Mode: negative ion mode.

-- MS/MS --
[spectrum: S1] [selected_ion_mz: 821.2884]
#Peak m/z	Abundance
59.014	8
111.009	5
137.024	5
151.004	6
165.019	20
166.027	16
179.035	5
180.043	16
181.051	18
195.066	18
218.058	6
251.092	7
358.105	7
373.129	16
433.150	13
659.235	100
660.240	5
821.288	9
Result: Mass differences fit C6H10O5 to 659.235. Fragments with one fitting formula: 111.009 C5H3O3-, 59.014 C2H3O2-. Collision energy 27.5.

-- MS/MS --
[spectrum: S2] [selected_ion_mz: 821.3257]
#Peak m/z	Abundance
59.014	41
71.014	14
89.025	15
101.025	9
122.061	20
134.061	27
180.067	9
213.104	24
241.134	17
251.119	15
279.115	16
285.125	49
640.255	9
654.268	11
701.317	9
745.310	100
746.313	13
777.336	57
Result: Mass differences fit CO2 to 777.336. Fragments with one fitting formula: 122.061 C7H8NO-, 101.025 C4H5O3-, 89.025 C3H5O3-, 71.014 C3H3O2-, 59.014 C2H3O2-. Collision energy 27.5.

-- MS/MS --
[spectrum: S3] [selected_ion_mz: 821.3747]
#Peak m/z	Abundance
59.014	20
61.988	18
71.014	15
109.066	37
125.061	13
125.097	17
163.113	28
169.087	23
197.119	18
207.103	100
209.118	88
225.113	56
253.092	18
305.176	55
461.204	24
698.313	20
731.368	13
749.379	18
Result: Fragments with one fitting formula: 125.097 C8H13O-, 125.061 C7H9O2-, 109.066 C7H9O-, 71.014 C3H3O2-, 59.014 C2H3O2-. Collision energy 27.5.

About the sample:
Organism listed for the study: Aconitum carmichaelii
MS platform: Q Exactive
Dataset: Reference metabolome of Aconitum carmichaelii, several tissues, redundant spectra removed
